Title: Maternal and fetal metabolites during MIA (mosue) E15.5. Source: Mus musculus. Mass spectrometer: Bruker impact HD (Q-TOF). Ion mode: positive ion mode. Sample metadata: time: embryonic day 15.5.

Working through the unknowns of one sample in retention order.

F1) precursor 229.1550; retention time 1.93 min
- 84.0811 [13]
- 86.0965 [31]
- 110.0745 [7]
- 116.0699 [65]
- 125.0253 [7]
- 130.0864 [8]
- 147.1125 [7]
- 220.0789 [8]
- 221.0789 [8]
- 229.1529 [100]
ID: Ion C11H21N2O3+, likely [M+H]+ of C11H20N2O3; structure open.
Chance of each structure for C11H20N2O3 [M+H]+: 0.06 H-Ile-Pro-OH, CCC(C)C(N)C(=O)N1CCCC1C(=O)O | 0.05 Leucylproline, CC(C)CC(N)C(=O)N1CCCC1C(=O)O | 0.89 none of these
Peaks: 229.1529: C11H21N2O3+ (precursor) | 147.1125: C6H15N2O2+ loss of C5H6O | 130.0864: C6H12NO2+ loss of C5H9NO | 116.0699: C5H10NO2+ | 86.0965: C5H12N+ | 84.0811: C5H10N+

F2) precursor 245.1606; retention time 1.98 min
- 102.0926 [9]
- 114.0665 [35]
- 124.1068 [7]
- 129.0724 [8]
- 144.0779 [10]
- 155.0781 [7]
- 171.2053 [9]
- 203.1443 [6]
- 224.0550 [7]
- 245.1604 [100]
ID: Ion formula probably C10H21N4O3+. A better scan would help confirm this.

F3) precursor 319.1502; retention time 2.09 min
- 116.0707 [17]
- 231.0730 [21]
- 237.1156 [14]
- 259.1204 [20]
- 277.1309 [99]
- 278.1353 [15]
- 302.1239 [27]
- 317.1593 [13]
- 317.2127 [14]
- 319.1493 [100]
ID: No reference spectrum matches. Formula: undetermined. Losses from the precursor: NH3 to 302.1239, C8H13NO5 to 116.0707. Fragments with one fitting formula: 116.0707 C5H10NO2+.

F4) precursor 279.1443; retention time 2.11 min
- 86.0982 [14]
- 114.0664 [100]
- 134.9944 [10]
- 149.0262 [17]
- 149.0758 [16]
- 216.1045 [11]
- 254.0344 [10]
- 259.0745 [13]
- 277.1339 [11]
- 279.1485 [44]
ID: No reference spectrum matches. Formula: undetermined. Fragments with one fitting formula: 114.0664 C4H8N3O+.

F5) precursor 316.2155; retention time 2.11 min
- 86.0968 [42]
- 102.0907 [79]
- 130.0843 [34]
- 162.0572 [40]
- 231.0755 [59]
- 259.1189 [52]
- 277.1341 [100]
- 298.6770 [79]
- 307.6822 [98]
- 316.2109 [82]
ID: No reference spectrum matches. Formula: undetermined. Fragments with one fitting formula: 86.0968 C5H12N+.

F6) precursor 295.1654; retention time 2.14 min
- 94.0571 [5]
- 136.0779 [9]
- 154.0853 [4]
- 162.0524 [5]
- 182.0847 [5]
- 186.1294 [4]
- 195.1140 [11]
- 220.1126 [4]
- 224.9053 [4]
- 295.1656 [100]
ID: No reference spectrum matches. Formula: undetermined.

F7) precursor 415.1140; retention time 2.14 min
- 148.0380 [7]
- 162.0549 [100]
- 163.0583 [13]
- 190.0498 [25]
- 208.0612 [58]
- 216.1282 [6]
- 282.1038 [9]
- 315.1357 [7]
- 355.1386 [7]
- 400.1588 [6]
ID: Composition C20H19N2O8+; not identified further. A better scan would help confirm this.
Peaks: 190.0498: C10H8NO3+ | 162.0549: C9H8NO2+

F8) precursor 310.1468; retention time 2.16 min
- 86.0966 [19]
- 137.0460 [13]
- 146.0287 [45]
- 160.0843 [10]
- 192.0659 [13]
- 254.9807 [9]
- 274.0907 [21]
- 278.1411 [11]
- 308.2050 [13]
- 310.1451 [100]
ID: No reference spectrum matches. Formula: undetermined. Fragments with one fitting formula: 86.0966 C5H12N+.
